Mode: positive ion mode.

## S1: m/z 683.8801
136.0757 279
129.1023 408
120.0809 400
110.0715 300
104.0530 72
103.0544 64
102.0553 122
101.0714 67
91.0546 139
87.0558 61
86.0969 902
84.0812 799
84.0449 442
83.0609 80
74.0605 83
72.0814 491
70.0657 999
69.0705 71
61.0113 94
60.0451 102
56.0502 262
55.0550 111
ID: Low-mass fragments fit 120.0809 C8H10N+, 110.0715 C5H8N3+, 103.0544 C8H7+, 102.0553 C4H8NO2+, 101.0714 C4H9N2O+, 91.0546 C7H7+, 87.0558 C3H7N2O+, 86.0969 C5H12N+, 84.0812 C5H10N+, 84.0449 C4H6NO+, 83.0609 C4H7N2+, 74.0605 C3H8NO+, 72.0814 C4H10N+, 70.0657 C4H8N+, 69.0705 C5H9+, 60.0451 C2H6NO+, 56.0502 C3H6N+, 55.0550 C4H7+. RT 2.5 min.

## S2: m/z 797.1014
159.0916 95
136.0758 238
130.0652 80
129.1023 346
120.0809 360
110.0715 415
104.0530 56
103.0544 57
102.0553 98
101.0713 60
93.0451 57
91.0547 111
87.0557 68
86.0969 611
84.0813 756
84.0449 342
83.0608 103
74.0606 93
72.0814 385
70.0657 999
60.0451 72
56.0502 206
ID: Low-mass fragments fit 159.0916 C10H11N2+, 130.0652 C9H8N+, 120.0809 C8H10N+, 110.0715 C5H8N3+, 103.0544 C8H7+, 102.0553 C4H8NO2+, 101.0713 C4H9N2O+, 93.0451 C5H5N2+, 91.0547 C7H7+, 87.0557 C3H7N2O+, 86.0969 C5H12N+, 84.0813 C5H10N+, 84.0449 C4H6NO+, 83.0608 C4H7N2+, 74.0606 C3H8NO+, 72.0814 C4H10N+, 70.0657 C4H8N+, 60.0451 C2H6NO+, 56.0502 C3H6N+. RT 2.5 min.

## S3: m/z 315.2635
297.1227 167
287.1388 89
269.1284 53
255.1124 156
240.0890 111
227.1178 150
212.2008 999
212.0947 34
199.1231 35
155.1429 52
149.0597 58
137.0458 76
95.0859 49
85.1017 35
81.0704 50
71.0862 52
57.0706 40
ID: Tentatively 2-[3-(decanoylamino)propyl-dimethylazaniumyl]acetate, CCCCCCCCCC(=O)NCCC[N+](C)(C)CC(=O)[O-] (C17H34N2O3, [M+H]+). (p = 0.68). RT 2.6 min.
Fragment ions: 212.2008 C13H26NO+ loss of C4H9NO2; 155.1429 C10H19O+ loss of C7H16N2O2; 149.0597 C9H9O2+ loss of C8H26N2O; 95.0859 C7H11+; 81.0704 C6H9+; 71.0862 C5H11+
Chance of each structure for C17H34N2O3 [M+H]+: 68% 2-[3-(decanoylamino)propyl-dimethylazaniumyl]acetate, CCCCCCCCCC(=O)NCCC[N+](C)(C)CC(=O)[O-]; 32% something else

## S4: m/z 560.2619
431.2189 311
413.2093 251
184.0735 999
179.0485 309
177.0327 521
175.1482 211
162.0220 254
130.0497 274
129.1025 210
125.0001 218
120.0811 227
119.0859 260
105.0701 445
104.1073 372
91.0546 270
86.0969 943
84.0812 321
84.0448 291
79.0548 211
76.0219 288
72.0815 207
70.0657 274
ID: Low-mass fragments fit 130.0497 C5H8NO3+, 120.0811 C8H10N+, 119.0859 C9H11+, 105.0701 C8H9+, 104.1073 C5H14NO+, 91.0546 C7H7+, 86.0969 C5H12N+, 84.0812 C5H10N+, 84.0448 C4H6NO+, 79.0548 C6H7+, 72.0815 C4H10N+, 70.0657 C4H8N+. RT 2.6 min.

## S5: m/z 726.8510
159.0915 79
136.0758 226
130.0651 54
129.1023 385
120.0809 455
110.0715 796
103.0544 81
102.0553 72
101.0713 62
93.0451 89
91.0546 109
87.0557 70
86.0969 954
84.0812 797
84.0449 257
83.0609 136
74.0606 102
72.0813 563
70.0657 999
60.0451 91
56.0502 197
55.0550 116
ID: Low-mass fragments fit 159.0915 C10H11N2+, 130.0651 C9H8N+, 120.0809 C8H10N+, 110.0715 C5H8N3+, 103.0544 C8H7+, 102.0553 C4H8NO2+, 101.0713 C4H9N2O+, 93.0451 C5H5N2+, 91.0546 C7H7+, 87.0557 C3H7N2O+, 86.0969 C5H12N+, 84.0812 C5H10N+, 84.0449 C4H6NO+, 83.0609 C4H7N2+, 74.0606 C3H8NO+, 72.0813 C4H10N+, 70.0657 C4H8N+, 60.0451 C2H6NO+, 56.0502 C3H6N+, 55.0550 C4H7+. RT 2.5 min.

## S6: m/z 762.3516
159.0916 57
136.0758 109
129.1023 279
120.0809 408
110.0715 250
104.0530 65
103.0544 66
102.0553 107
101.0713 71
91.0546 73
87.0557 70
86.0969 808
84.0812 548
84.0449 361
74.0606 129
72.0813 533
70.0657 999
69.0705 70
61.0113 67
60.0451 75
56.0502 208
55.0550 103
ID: Low-mass fragments fit 159.0916 C10H11N2+, 120.0809 C8H10N+, 110.0715 C5H8N3+, 103.0544 C8H7+, 102.0553 C4H8NO2+, 101.0713 C4H9N2O+, 91.0546 C7H7+, 87.0557 C3H7N2O+, 86.0969 C5H12N+, 84.0812 C5H10N+, 84.0449 C4H6NO+, 74.0606 C3H8NO+, 72.0813 C4H10N+, 70.0657 C4H8N+, 69.0705 C5H9+, 60.0451 C2H6NO+, 56.0502 C3H6N+, 55.0550 C4H7+. RT 2.5 min.

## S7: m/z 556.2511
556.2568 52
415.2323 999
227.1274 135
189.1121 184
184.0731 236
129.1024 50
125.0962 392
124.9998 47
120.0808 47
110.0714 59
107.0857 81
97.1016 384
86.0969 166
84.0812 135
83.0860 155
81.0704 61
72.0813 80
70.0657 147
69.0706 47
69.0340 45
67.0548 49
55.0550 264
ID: Low-mass fragments fit 110.0714 C5H8N3+, 107.0857 C8H11+, 97.1016 C7H13+, 86.0969 C5H12N+, 84.0812 C5H10N+, 83.0860 C6H11+, 81.0704 C6H9+, 72.0813 C4H10N+, 70.0657 C4H8N+, 55.0550 C4H7+. RT 2.5 min.

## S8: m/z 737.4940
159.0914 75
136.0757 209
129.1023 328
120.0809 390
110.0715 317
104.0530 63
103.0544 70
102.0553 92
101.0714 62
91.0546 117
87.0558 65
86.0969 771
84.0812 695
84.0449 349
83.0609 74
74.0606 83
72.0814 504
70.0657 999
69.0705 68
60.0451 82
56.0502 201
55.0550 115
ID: Low-mass fragments fit 159.0914 C10H11N2+, 120.0809 C8H10N+, 110.0715 C5H8N3+, 103.0544 C8H7+, 102.0553 C4H8NO2+, 101.0714 C4H9N2O+, 91.0546 C7H7+, 87.0558 C3H7N2O+, 86.0969 C5H12N+, 84.0812 C5H10N+, 84.0449 C4H6NO+, 83.0609 C4H7N2+, 74.0606 C3H8NO+, 72.0814 C4H10N+, 70.0657 C4H8N+, 69.0705 C5H9+, 60.0451 C2H6NO+, 56.0502 C3H6N+, 55.0550 C4H7+. Tentative formulas, best first: C40H69N2O10+, score 0.18. RT 2.5 min.

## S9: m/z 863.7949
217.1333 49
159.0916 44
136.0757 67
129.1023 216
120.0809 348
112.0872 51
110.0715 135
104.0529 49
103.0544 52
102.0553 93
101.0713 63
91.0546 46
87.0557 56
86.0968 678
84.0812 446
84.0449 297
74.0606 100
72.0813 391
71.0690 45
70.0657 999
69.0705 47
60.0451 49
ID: Low-mass fragments fit 120.0809 C8H10N+, 112.0872 C5H10N3+, 110.0715 C5H8N3+, 103.0544 C8H7+, 102.0553 C4H8NO2+, 101.0713 C4H9N2O+, 87.0557 C3H7N2O+, 86.0968 C5H12N+, 84.0812 C5H10N+, 84.0449 C4H6NO+, 74.0606 C3H8NO+, 72.0813 C4H10N+, 70.0657 C4H8N+. RT 2.5 min.

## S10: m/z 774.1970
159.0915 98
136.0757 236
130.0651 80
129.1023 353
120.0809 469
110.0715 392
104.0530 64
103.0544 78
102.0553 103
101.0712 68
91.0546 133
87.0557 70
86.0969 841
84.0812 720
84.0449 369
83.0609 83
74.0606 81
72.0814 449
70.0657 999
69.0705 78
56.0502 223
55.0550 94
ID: Low-mass fragments fit 159.0915 C10H11N2+, 130.0651 C9H8N+, 120.0809 C8H10N+, 110.0715 C5H8N3+, 103.0544 C8H7+, 102.0553 C4H8NO2+, 101.0712 C4H9N2O+, 91.0546 C7H7+, 87.0557 C3H7N2O+, 86.0969 C5H12N+, 84.0812 C5H10N+, 84.0449 C4H6NO+, 83.0609 C4H7N2+, 74.0606 C3H8NO+, 72.0814 C4H10N+, 70.0657 C4H8N+, 69.0705 C5H9+, 56.0502 C3H6N+, 55.0550 C4H7+. RT 2.5 min.

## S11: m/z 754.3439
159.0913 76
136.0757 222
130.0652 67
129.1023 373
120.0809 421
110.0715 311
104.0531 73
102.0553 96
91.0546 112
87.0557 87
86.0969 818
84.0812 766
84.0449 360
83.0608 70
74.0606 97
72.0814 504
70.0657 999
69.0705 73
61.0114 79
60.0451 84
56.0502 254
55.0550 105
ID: Low-mass fragments fit 159.0913 C10H11N2+, 130.0652 C9H8N+, 120.0809 C8H10N+, 110.0715 C5H8N3+, 102.0553 C4H8NO2+, 91.0546 C7H7+, 87.0557 C3H7N2O+, 86.0969 C5H12N+, 84.0812 C5H10N+, 84.0449 C4H6NO+, 83.0608 C4H7N2+, 74.0606 C3H8NO+, 72.0814 C4H10N+, 70.0657 C4H8N+, 69.0705 C5H9+, 60.0451 C2H6NO+, 56.0502 C3H6N+, 55.0550 C4H7+. RT 2.5 min.

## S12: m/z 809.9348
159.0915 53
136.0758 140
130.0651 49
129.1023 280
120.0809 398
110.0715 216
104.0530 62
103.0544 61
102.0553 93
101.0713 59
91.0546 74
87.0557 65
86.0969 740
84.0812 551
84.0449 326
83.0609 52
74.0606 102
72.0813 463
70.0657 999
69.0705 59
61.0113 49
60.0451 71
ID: Low-mass fragments fit 159.0915 C10H11N2+, 120.0809 C8H10N+, 110.0715 C5H8N3+, 103.0544 C8H7+, 102.0553 C4H8NO2+, 101.0713 C4H9N2O+, 91.0546 C7H7+, 87.0557 C3H7N2O+, 86.0969 C5H12N+, 84.0812 C5H10N+, 84.0449 C4H6NO+, 83.0609 C4H7N2+, 74.0606 C3H8NO+, 72.0813 C4H10N+, 70.0657 C4H8N+, 69.0705 C5H9+, 60.0451 C2H6NO+. RT 2.5 min.

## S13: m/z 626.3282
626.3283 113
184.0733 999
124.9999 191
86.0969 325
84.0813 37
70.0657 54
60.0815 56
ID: Low-mass fragments fit 86.0969 C5H12N+, 70.0657 C4H8N+, 60.0815 C3H10N+. Tentative formulas, best first: C33H49NNaO9+, score 0.33. RT 2.5 min.

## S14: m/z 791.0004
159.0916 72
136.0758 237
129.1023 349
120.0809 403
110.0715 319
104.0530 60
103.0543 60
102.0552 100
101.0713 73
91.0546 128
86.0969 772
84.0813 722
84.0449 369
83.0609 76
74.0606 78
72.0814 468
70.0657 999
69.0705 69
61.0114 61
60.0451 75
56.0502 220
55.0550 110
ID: Low-mass fragments fit 159.0916 C10H11N2+, 120.0809 C8H10N+, 110.0715 C5H8N3+, 103.0543 C8H7+, 102.0552 C4H8NO2+, 101.0713 C4H9N2O+, 91.0546 C7H7+, 86.0969 C5H12N+, 84.0813 C5H10N+, 84.0449 C4H6NO+, 83.0609 C4H7N2+, 74.0606 C3H8NO+, 72.0814 C4H10N+, 70.0657 C4H8N+, 69.0705 C5H9+, 60.0451 C2H6NO+, 56.0502 C3H6N+, 55.0550 C4H7+. RT 2.6 min.

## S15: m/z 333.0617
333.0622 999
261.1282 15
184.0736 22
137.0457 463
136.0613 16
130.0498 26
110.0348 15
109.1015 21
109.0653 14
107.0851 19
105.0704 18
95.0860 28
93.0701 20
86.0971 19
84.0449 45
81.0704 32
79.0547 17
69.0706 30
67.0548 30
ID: Low-mass fragments fit 130.0498 C5H8NO3+, 95.0860 C7H11+, 84.0449 C4H6NO+, 81.0704 C6H9+, 69.0706 C5H9+, 67.0548 C5H7+. RT 2.5 min.

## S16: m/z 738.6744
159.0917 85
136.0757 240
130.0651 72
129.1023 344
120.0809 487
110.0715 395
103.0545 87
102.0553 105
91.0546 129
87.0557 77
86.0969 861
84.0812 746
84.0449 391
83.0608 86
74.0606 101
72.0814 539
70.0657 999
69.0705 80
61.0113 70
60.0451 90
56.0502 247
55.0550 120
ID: Low-mass fragments fit 159.0917 C10H11N2+, 130.0651 C9H8N+, 120.0809 C8H10N+, 110.0715 C5H8N3+, 103.0545 C8H7+, 102.0553 C4H8NO2+, 91.0546 C7H7+, 87.0557 C3H7N2O+, 86.0969 C5H12N+, 84.0812 C5H10N+, 84.0449 C4H6NO+, 83.0608 C4H7N2+, 74.0606 C3H8NO+, 72.0814 C4H10N+, 70.0657 C4H8N+, 69.0705 C5H9+, 60.0451 C2H6NO+, 56.0502 C3H6N+, 55.0550 C4H7+. RT 2.5 min.

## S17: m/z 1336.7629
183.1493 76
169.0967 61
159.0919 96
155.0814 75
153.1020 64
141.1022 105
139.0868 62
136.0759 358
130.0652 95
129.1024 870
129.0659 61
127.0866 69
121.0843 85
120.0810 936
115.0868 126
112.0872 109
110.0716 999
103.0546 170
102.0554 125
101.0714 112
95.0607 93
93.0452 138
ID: Ion formula probably C64H102N15O16+. (p = 0.59). RT 2.5 min.
Fragment ions: 183.1493 C10H19N2O+; 169.0967 C8H13N2O2+; 159.0919 C10H11N2+; 155.0814 C7H11N2O2+; 153.1020 C8H13N2O+; 141.1022 C7H13N2O+; 139.0868 C7H11N2O+; 136.0759 C8H10NO+; 130.0652 C9H8N+; 129.1024 C6H13N2O+; 129.0659 C5H9N2O2+; 127.0866 C6H11N2O+; 120.0810 C8H10N+; 115.0868 C5H11N2O+; 112.0872 C5H10N3+; 110.0716 C5H8N3+; 103.0546 C8H7+; 102.0554 C4H8NO2+; 101.0714 C4H9N2O+; 95.0607 C5H7N2+; 93.0452 C5H5N2+
Chance of each structure for C64H101N15O16 [M+H]+: 40% CCC(C)C(NC(=O)C(C)NC(=O)C(N)CCC(=O)O)C(=O)NC(Cc1ccc(O)cc1)C(=O)NC(C)C(=O)NC(C)C(=O)N1CCCC1C(=O)NC(Cc1ccccc1)C(=O)NC(C)C(=O)NC(CCCCN)C(=O)NC(CCCCN)C(=O)NC(CCCCN)C(=O)O; 60% something else

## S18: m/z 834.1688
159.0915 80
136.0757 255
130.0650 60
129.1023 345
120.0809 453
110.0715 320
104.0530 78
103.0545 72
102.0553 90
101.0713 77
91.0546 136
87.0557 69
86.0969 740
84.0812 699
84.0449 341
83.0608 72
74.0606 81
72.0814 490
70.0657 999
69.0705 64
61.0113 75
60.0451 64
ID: Low-mass fragments fit 159.0915 C10H11N2+, 130.0650 C9H8N+, 120.0809 C8H10N+, 110.0715 C5H8N3+, 103.0545 C8H7+, 102.0553 C4H8NO2+, 101.0713 C4H9N2O+, 91.0546 C7H7+, 87.0557 C3H7N2O+, 86.0969 C5H12N+, 84.0812 C5H10N+, 84.0449 C4H6NO+, 83.0608 C4H7N2+, 74.0606 C3H8NO+, 72.0814 C4H10N+, 70.0657 C4H8N+, 69.0705 C5H9+, 60.0451 C2H6NO+. RT 2.5 min.

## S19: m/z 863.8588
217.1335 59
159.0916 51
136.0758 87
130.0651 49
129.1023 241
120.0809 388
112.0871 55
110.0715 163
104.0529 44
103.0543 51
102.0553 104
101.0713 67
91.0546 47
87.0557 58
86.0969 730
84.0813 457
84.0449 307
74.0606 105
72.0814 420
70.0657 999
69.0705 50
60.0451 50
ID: Low-mass fragments fit 159.0916 C10H11N2+, 120.0809 C8H10N+, 112.0871 C5H10N3+, 110.0715 C5H8N3+, 103.0543 C8H7+, 102.0553 C4H8NO2+, 101.0713 C4H9N2O+, 87.0557 C3H7N2O+, 86.0969 C5H12N+, 84.0813 C5H10N+, 84.0449 C4H6NO+, 74.0606 C3H8NO+, 72.0814 C4H10N+, 70.0657 C4H8N+, 69.0705 C5H9+. RT 2.5 min.

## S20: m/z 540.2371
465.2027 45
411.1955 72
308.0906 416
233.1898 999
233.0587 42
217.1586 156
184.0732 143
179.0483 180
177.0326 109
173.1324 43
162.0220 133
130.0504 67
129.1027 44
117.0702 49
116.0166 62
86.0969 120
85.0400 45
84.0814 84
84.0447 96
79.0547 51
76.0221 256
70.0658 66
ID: C25H38N3O8S+; most likely C25H37N3O8S as [M+H]+. No structure assigned. Likely class: Carboxylic acids and derivatives. (p = 0.83). RT 2.6 min.
Fragment ions: 411.1955 C20H31N2O5S+ loss of C5H7NO3; 308.0906 C10H18N3O6S+; 233.1898 C16H25O+; 217.1586 C15H21O+; 184.0732 C9H12O4+•; 173.1324 C13H17+; 162.0220 C5H8NO3S+; 130.0504 C5H8NO3+; 129.1027 C6H13N2O+; 117.0702 C9H9+; 116.0166 C4H6NOS+; 86.0969 C5H12N+; 85.0400 C3H5N2O+; 84.0814 C5H10N+; 84.0447 C4H6NO+; 79.0547 C6H7+; 76.0221 C2H6NS+; 70.0658 C4H8N+
Chance of each structure for C25H37N3O8S [M+H]+: 16% NC(CCC(=O)NC(CSC(C#CC#CCCCCCCCCO)CC=O)C(=O)NCC(=O)O)C(=O)O (in silico); 84% something else

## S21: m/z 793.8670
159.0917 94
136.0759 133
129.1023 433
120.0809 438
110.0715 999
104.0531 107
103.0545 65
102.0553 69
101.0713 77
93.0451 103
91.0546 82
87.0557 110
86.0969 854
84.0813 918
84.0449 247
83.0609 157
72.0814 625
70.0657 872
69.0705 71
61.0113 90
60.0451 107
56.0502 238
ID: Low-mass fragments fit 159.0917 C10H11N2+, 120.0809 C8H10N+, 110.0715 C5H8N3+, 103.0545 C8H7+, 102.0553 C4H8NO2+, 101.0713 C4H9N2O+, 93.0451 C5H5N2+, 91.0546 C7H7+, 87.0557 C3H7N2O+, 86.0969 C5H12N+, 84.0813 C5H10N+, 84.0449 C4H6NO+, 83.0609 C4H7N2+, 72.0814 C4H10N+, 70.0657 C4H8N+, 69.0705 C5H9+, 60.0451 C2H6NO+, 56.0502 C3H6N+. RT 2.5 min.

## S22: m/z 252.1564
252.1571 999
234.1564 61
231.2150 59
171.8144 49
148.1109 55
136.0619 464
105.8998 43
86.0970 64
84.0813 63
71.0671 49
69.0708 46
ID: The ion is C12H23NNaO3+. Another ion of the same compound would help confirm this. RT 2.6 min.

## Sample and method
Source: Golden Syrian hamster
Mass spectrometer: Q Exactive Plus
Preparation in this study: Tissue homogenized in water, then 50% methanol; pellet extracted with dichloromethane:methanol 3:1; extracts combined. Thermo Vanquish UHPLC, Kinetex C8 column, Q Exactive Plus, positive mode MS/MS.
Sample: method: C8 column, positive mode, Q Exactive Plus; treatment: no antibiotics; material: liver; health: uninfected
Study: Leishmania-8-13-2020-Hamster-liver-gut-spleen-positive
